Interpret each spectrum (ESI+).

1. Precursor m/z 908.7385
- dominant: 283.2626 [C18H35O2+]
- minor: 255.2313 [C16H31O2+]	284.2659	311.2937 [C20H39O2+]
- trace: 312.2969
Ion C50H102NO12+, likely [M+NH4]+ of C50H98O12; structure open. Confidence 0.83. Eluted at 343 s.
Candidates for C50H98O12 [M+NH4]+, with the chance of each: 0.30 CCCCCCCCCCCCCCCC(=O)OCCOCCOCCOCCOCCOCCOCCOCCOCCOC(=O)CCCCCCCCCCCCCCC; 0.70 none of these

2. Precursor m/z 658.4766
- dominant: 89.0602 [C4H9O2+]	133.0859 [C6H13O3+]
- major: 87.0445 [C4H7O2+]	177.1120 [C8H17O4+]
- minor: 85.1017 [C6H13+]	95.0860 [C7H11+]	97.1017 [C7H13+]	102.0680	117.0911 [C6H13O2+]	205.1068 [C9H17O5+]	221.1415	658.4863
- trace: 80.0557	131.0706 [C6H11O3+]
Ion C32H68NO12+, likely [M+NH4]+ of C32H64O12; structure open. This scan alone may not settle the call. Confidence 0.86. Eluted at 329 s.
Candidates for C32H64O12 [M+NH4]+, with the chance of each: 0.05 CCCCCCCCCCCC(=O)OCCOCCOCCOCCOCCOCCOCCOCCOCCOCCO; 0.04 CCCCCCCCCCOCCOCCOCCOCCOCCOCCOCCOCCOCCOCCOC(C)=O; 0.03 CCCCCCCCCCCCOCCOCCOCCOCCOCCOCCOCCOCCOCCOCC(=O)O; 0.03 CCCCCCCCCCCOCCOCCOCCOCCOCCOCCOCCOCCOCCOCCC(=O)O (in silico); 0.85 none of these

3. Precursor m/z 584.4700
- dominant: 89.0602 [C4H9O2+]	133.0859 [C6H13O3+]
- major: 177.1122 [C8H17O4+]
- minor: 83.0868 [C6H11+]	85.1016 [C6H13+]	87.0453 [C4H7O2+]	95.0868 [C7H11+]	97.1024 [C7H13+]	117.0912 [C6H13O2+]	283.2674	311.2943 [C20H39O2+]	371.2274 [C16H35O9+]	567.4471 [C30H63O9+ (NH3 lost)]	568.4600
Tentatively CCCCCCCCCCCCCCOCCOCCOCCOCCOCCOCCOCCOCCO or a related isomer (C30H62O9, [M+NH4]+). Confidence 0.63. Eluted at 343 s.
Candidates for C30H62O9 [M+NH4]+, with the chance of each: 0.63 CCCCCCCCCCCCCCOCCOCCOCCOCCOCCOCCOCCOCCO; 0.37 none of these

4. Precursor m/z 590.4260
- dominant: 89.0602	133.0859
- major: 85.1017 [C6H13+]	177.1120	291.2313 [C19H31O2+]
- minor: 87.0445 [C4H7O2+]	121.0649 [C8H9O+]	147.0803 [C10H11O+]	165.0908 [C10H13O2+]	247.2054 [C17H27O+]	292.2351	447.2583 [C22H39O9+]	573.3989 [C31H57O9+ (NH3 lost)]	574.4002 [C30H56NO9+ (CH4 lost)]
Tentatively CCCCCCCCCc1ccc(OCCOCCOCCOCCOCCOCCOCCOCCO)cc1 or a related isomer (C31H56O9, [M+NH4]+). Confidence 0.52. Eluted at 323 s.
Candidates for C31H56O9 [M+NH4]+, with the chance of each: 0.30 CCCCCCCCCc1ccc(OCCOCCOCCOCCOCCOCCOCCOCCO)cc1; 0.20 CCCCCCC(C)(C)c1ccc(OCCOCCOCCOCCOCCOCCOCCOCCO)cc1; 0.50 none of these

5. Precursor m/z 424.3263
- dominant: 89.0602 [C4H9O2+]	133.0859 [C6H13O3+]
- major: 85.1016 [C6H13+]	239.1485 [C10H23O6+]	379.3050 [C20H43O6+ (CH3NO lost)]
- minor: 85.0289 [C4H5O2+]	86.0969	177.1121 [C8H17O4+]	229.2159 [C14H29O2+]	380.3078
- trace: 83.0860 [C6H11+]	90.0635	151.0963 [C6H15O4+]	240.1523
Best ion formula, uncertain: C21H46NO7+. Confidence 0.58. Eluted at 326 s.
Candidates for C21H42O7 [M+NH4]+, with the chance of each: 0.13 CCCCCCCCCCOCCOCCOCCOCCOCCOC=O (in silico); 0.87 none of these

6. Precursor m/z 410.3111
- dominant: 89.0602 [C4H9O2+]	130.0500	148.0623
- major: 84.0449	102.0554	133.0859 [C6H13O3+]	239.1486 [C10H23O6+]	365.2895 [C19H41O6+ (CH3NO lost)]
- minor: 81.0705 [C6H9+]	85.1017 [C6H13+]	95.0861 [C7H11+]	149.0235	343.2213	394.4048
Ion formula C20H44NO7+; adduct and structure open. This scan alone may not settle the call. Confidence 0.90. Eluted at 319 s.

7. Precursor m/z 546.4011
- dominant: 89.0602	133.0859
- major: 85.1017 [C6H13+]	121.0649 [C8H9O+]	165.0908 [C10H13O2+]	177.1120	247.2051 [C17H27O+]	291.2313 [C19H31O2+]
- minor: 87.0455 [C4H7O2+]	209.1203	403.2321 [C20H35O8+]	479.3244	529.3727 [C29H53O8+ (NH3 lost)]	530.3760
Tentatively CCCCCCCCCc1ccc(OCCOCCOCCOCCOCCOCCOCCO)cc1 or a related isomer (C29H52O8, [M+NH4]+). Confidence 0.52. Eluted at 324 s.
Candidates for C29H52O8 [M+NH4]+, with the chance of each: 0.22 CCCCCCCCCc1ccc(OCCOCCOCCOCCOCCOCCOCCO)cc1; 0.18 CCCCCCC(C)(C)c1ccc(OCCOCCOCCOCCOCCOCCOCCO)cc1; 0.60 none of these

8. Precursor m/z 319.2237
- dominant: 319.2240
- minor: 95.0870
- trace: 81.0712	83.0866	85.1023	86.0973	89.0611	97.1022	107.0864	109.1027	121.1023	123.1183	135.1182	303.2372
Tentative formulas, best first: C15H31N2O5+ (score 0.12, explains 86%). Small ions: 135.1182 C10H15+, 123.1183 C9H15+, 121.1023 C9H13+, 109.1027 C8H13+, 107.0864 C8H11+, 97.1022 C7H13+, 95.0870 C7H11+, 89.0611 C4H9O2+, 86.0973 C5H12N+, 85.1023 C6H13+, 83.0866 C6H11+, 81.0712 C6H9+. Commonly read as 89.0611 (polyethylene glycol unit), 86.0973 (leucine or isoleucine immonium), though other structures fit. Eluted at 324 s.

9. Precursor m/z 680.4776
- dominant: 439.2027 [C26H32O4P+]	495.2653 [C30H40O4P+]
- major: 383.1401 [C22H24O4P+]	496.2686	551.3278 [C34H48O4P+]	552.3311	607.3903 [C38H56O4P+ (C4H11N lost)]	663.4528 [C42H64O4P+ (NH3 lost)]
- minor: 327.0774 [C18H16O4P+]	384.1438	440.2060	608.3937	664.4566
[M+NH4]+ of C42H63O4P, probably Tris(2,4-di-tert-butylphenyl)phosphate, CC(C)(C)c1ccc(OP(=O)(Oc2ccc(C(C)(C)C)cc2C(C)(C)C)Oc2ccc(C(C)(C)C)cc2C(C)(C)C)c(C(C)(C)C)c1. Likely class: Organic phosphoric acids and derivatives. Confidence 0.78. Eluted at 345 s.
Candidates for C42H63O4P [M+NH4]+, with the chance of each: 0.78 Tris(2,4-di-tert-butylphenyl)phosphate, CC(C)(C)c1ccc(OP(=O)(Oc2ccc(C(C)(C)C)cc2C(C)(C)C)Oc2ccc(C(C)(C)C)cc2C(C)(C)C)c(C(C)(C)C)c1; 0.22 none of these

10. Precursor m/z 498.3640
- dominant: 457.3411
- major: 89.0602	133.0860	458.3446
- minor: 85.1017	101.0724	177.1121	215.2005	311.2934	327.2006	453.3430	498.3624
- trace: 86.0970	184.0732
Small ions: 101.0724 C4H9N2O+, 89.0602 C4H9O2+, 85.1017 C6H13+. Commonly read as 89.0602 (polyethylene glycol unit), though other structures fit. Eluted at 316 s.

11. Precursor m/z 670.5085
- dominant: 283.2628 [C18H35O2+]
- major: 284.2661
- minor: 89.0602 [C4H9O2+]	133.0859 [C6H13O3+]
[M+NH4]+ of C34H68O11; probably CCCCCCCCCCCCCCCC(=O)OCCOCCOCCOCCOCCOCCOCCOCCOCCO or a near isomer. Likely class: Fatty Acyls. Confidence 0.71. Eluted at 346 s.
Candidates for C34H68O11 [M+NH4]+, with the chance of each: 0.71 CCCCCCCCCCCCCCCC(=O)OCCOCCOCCOCCOCCOCCOCCOCCOCCO; 0.29 none of these

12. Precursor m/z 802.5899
- dominant: 283.2626 [C18H35O2+]
- major: 89.0601 [C4H9O2+]	284.2662
- minor: 87.0446 [C4H7O2+]	98.9845	117.0911 [C6H13O2+]	133.0859 [C6H13O3+]	311.2934 [C20H39O2+]
- trace: 177.1145
[M+NH4]+ of C40H80O14; probably CCCCCCCCCCCCCCCC(=O)OCCOCCOCCOCCOCCOCCOCCOCCOCCOCCOCCOCCO or a near isomer. Likely class: Fatty Acyls. Confidence 0.71. Eluted at 345 s.
Candidates for C40H80O14 [M+NH4]+, with the chance of each: 0.71 CCCCCCCCCCCCCCCC(=O)OCCOCCOCCOCCOCCOCCOCCOCCOCCOCCOCCOCCO; 0.29 none of these

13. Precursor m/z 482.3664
- dominant: 89.0602 [C4H9O2+]	133.0859 [C6H13O3+]
- major: 85.1017 [C6H13+]	283.1747 [C12H27O7+]	437.3467 [C23H49O7+ (CH3NO lost)]
- minor: 85.0289 [C4H5O2+]	177.1119 [C8H17O4+]	243.2314 [C15H31O2+]	438.3499	482.3645 [C24H52NO8+ (precursor)]
- trace: 90.0634	97.1015 [C7H13+]	117.0911 [C6H13O2+]
Ion C24H52NO8+, likely [M+NH4]+ of C24H48O8; structure open. Confidence 0.85. Eluted at 332 s.

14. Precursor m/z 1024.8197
- dominant: 283.2626 [C18H35O2+]	311.2938 [C20H39O2+]
- major: 312.2971
- minor: 284.2659
Best ion formula, uncertain: C56H114NO14+. Confidence 0.61. Eluted at 354 s.
Candidates for C56H110O14 [M+NH4]+, with the chance of each: 0.39 CCCCCCCCCCCCCCCCCC(=O)OCCOCCOCCOCCOCCOCCOCCOCCOCCOCCOCCOC(=O)CCCCCCCCCCCCCCC; 0.61 none of these

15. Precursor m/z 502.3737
- dominant: 89.0602	133.0859	359.2059 [C18H31O7+]
- major: 85.1017 [C6H13+]	98.9844	121.0649 [C8H9O+]	165.0909 [C10H13O2+]	177.1121	247.2054 [C17H27O+]	291.2314	485.3476 [C27H49O7+ (NH3 lost)]
- minor: 147.0802 [C10H11O+]	209.1169 [C12H17O3+]	486.3519
Tentatively CCCCCCCCCc1ccc(OCCOCCOCCOCCOCCOCCO)cc1 or a related isomer (C27H48O7, [M+NH4]+). Likely class: Benzene and substituted derivatives. Confidence 0.51. Eluted at 325 s.
Candidates for C27H48O7 [M+NH4]+, with the chance of each: 0.21 CCCCCCC(C)(C)c1ccc(OCCOCCOCCOCCOCCOCCO)cc1; 0.14 CCCCCCCCCc1ccc(OCCOCCOCCOCCOCCOCCO)cc1; 0.65 none of these

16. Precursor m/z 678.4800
- dominant: 89.0602 [C4H9O2+]	133.0859 [C6H13O3+]
- major: 87.0445 [C4H7O2+]	177.1120 [C8H17O4+]
- minor: 81.0705 [C6H9+]	85.1017 [C6H13+]	86.0970	121.0651 [C8H9O+]	125.0000	131.0706 [C6H11O3+]	147.0807 [C10H11O+]	165.0933	247.2054 [C17H27O+]	291.2311 [C19H31O2+]
Tentatively CCCCCCCCCc1ccc(OCCOCCOCCOCCOCCOCCOCCOCCOCCOCCO)cc1 or a related isomer (C35H64O11, [M+NH4]+). Confidence 0.52. Eluted at 322 s.
Candidates for C35H64O11 [M+NH4]+, with the chance of each: 0.17 CCCCCCCCCc1ccc(OCCOCCOCCOCCOCCOCCOCCOCCOCCOCCO)cc1; 0.14 CCCCCCC(C)(C)c1ccc(OCCOCCOCCOCCOCCOCCOCCOCCOCCOCCO)cc1; 0.06 CC(C)CC(C)CC(C)c1ccc(OCCOCCOCCOCCOCCOCCOCCOCCOCCOCCO)cc1; 0.63 none of these

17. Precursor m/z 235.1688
- dominant: 235.1690 [C15H23O2+ (precursor)]
- major: 179.1065 [C11H15O2+ (C4H8 lost)]
- trace: 81.0704 [C6H9+]	83.0867 [C6H11+]	93.0711 [C7H9+]	95.0859 [C7H11+]	109.1014 [C8H13+]	121.1014 [C9H13+]	123.0456 [C7H7O2+]	135.1185 [C10H15+]	149.1323 [C11H17+ (C4H6O2 lost)]	180.1098	217.1948	219.2109
Ion C15H23O2+, likely [M+H]+ of C15H22O2; structure open. Confidence 0.89. Eluted at 313 s.
Candidates for C15H22O2 [M+H]+, with the chance of each: 0.30 3,5-Ditert-butyl-4-hydroxybenzaldehyde, CC(C)(C)c1cc(C=O)cc(C(C)(C)C)c1O; 0.30 3,5-Di-tert-butylsalicylaldehyde, CC(C)(C)c1cc(C=O)c(O)c(C(C)(C)C)c1; 0.40 none of these

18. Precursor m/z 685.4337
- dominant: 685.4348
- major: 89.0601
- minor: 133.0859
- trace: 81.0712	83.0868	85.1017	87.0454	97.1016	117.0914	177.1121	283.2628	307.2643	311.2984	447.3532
Ion formula C42H63NaO4P+; adduct and structure open. This ion alone may not settle the call. Eluted at 348 s.

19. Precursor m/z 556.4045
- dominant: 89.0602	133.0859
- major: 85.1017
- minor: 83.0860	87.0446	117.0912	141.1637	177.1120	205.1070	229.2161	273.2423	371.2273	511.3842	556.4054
Tentative formulas, best first: C27H58NO10+ (score 0.87, explains 85%). If right, neutral C27H54O10, [M+NH4]+. Under C27H58NO10+: peaks explained: 511.3842 C26H55O9+, 371.2273 C16H35O9+, 273.2423 C16H33O3+, 229.2161 C14H29O2+, 205.1070 C9H17O5+, 177.1120 C8H17O4+, 141.1637 C10H21+, 133.0859 C6H13O3+, 117.0912 C6H13O2+, 89.0602 C4H9O2+, 87.0446 C4H7O2+, 85.1017 C6H13+, 83.0860 C6H11+. Eluted at 323 s.

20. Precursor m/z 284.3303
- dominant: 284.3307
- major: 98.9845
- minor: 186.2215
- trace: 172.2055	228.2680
Best ion formula, uncertain: C19H42N+. Eluted at 301 s.

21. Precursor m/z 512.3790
- dominant: 89.0602 [C4H9O2+]	133.0859 [C6H13O3+]
- major: 85.1017 [C6H13+]
- minor: 83.0860 [C6H11+]	117.0913 [C6H13O2+]	141.1656	177.1120 [C8H17O4+]	205.1068 [C9H17O5+]	229.2162 [C14H29O2+]	273.2422 [C16H33O3+]	327.2007 [C14H31O8+]	467.3575 [C24H51O8+ (CH3NO lost)]	512.3788 [C25H54NO9+ (precursor)]
- trace: 239.2113
Ion C25H54NO9+, likely [M+NH4]+ of C25H50O9; structure open. This scan alone may not settle the call. Confidence 0.81. Eluted at 324 s.

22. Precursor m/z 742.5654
- dominant: 311.2940 [C20H39O2+]
- major: 312.2973
- minor: 89.0602 [C4H9O2+]	133.0859 [C6H13O3+]
Tentatively CCCCCCCCCCCCCCCCCC(=O)OCCOCCOCCOCCOCCOCCOCCOCCOCCOCCO or a related isomer (C38H76O12, [M+NH4]+). Confidence 0.69. Eluted at 358 s.
Candidates for C38H76O12 [M+NH4]+, with the chance of each: 0.69 CCCCCCCCCCCCCCCCCC(=O)OCCOCCOCCOCCOCCOCCOCCOCCOCCOCCO; 0.31 none of these

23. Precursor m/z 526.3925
- dominant: 89.0602 [C4H9O2+]	133.0859 [C6H13O3+]
- major: 85.1017 [C6H13+]
- minor: 87.0445 [C4H7O2+]	97.1016 [C7H13+]	117.0911 [C6H13O2+]	177.1120 [C8H17O4+]	205.1068 [C9H17O5+]	243.2318 [C15H31O2+]	287.2572 [C17H35O3+]	327.2007 [C14H31O8+]	481.3733 [C25H53O8+ (CH3NO lost)]	526.3926 [C26H56NO9+ (precursor)]
- trace: 134.0892
Ion C26H56NO9+, likely [M+NH4]+ of C26H52O9; structure open. Confidence 0.80. Eluted at 332 s.
Candidates for C26H52O9 [M+NH4]+, with the chance of each: 0.14 CCCCCCCCCCCOCCOCCOCCOCCOCCOCCOCCOC=O (in silico); 0.86 none of these

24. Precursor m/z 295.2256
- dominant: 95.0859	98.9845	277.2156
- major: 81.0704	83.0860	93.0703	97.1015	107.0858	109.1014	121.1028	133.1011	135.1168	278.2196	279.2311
Losses from the precursor: H2O to 277.2156. Small ions: 109.1014 C8H13+, 107.0858 C8H11+, 97.1015 C7H13+, 95.0859 C7H11+, 93.0703 C7H9+, 83.0860 C6H11+, 81.0704 C6H9+. Eluted at 306 s.

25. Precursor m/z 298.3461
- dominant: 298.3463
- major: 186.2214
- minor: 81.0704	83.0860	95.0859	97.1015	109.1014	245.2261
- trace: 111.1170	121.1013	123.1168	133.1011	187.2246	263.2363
Ion formula C20H44N+; adduct and structure open. This scan alone may not settle the call. Eluted at 331 s.

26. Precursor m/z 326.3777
- dominant: 326.3777 [C22H48N+ (precursor)]
- minor: 102.1281 [C6H16N+]	214.2527 [C14H32N+]
- trace: 81.0704	85.1016 [C6H13+]	89.0600	95.0163	95.0860	98.9844	151.0864	215.2562	310.3103
Best ion formula, uncertain: C22H48N+. This scan alone may not settle the call. Confidence 0.76. Eluted at 319 s.

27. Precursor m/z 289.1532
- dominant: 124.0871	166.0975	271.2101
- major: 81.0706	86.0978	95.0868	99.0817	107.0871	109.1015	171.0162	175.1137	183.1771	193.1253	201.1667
Small ions: 109.1015 C8H13+, 107.0871 C8H11+, 99.0817 C6H11O+, 95.0868 C7H11+, 86.0978 C5H12N+, 81.0706 C6H9+. Commonly read as 86.0978 (leucine or isoleucine immonium), though other structures fit. Eluted at 309 s.

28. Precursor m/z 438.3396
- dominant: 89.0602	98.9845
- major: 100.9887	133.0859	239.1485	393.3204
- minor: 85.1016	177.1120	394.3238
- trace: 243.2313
Losses from the precursor: CH3NO to 393.3204. Small ions: 89.0602 C4H9O2+, 85.1016 C6H13+. Commonly read as 89.0602 (polyethylene glycol unit), though other structures fit. Eluted at 333 s.

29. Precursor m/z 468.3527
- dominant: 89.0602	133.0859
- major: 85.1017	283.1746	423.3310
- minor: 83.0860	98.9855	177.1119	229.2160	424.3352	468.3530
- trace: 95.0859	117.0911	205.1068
Tentative formulas, best first: C23H50NO8+ (score 0.44, explains 81%). Losses from the precursor: CH3NO to 423.3310. Small ions: 89.0602 C4H9O2+, 85.1017 C6H13+, 83.0860 C6H11+. Commonly read as 89.0602 (polyethylene glycol unit), though other structures fit. Eluted at 325 s.

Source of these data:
Acquired on: Q Exactive
Run details: run type: blank
Data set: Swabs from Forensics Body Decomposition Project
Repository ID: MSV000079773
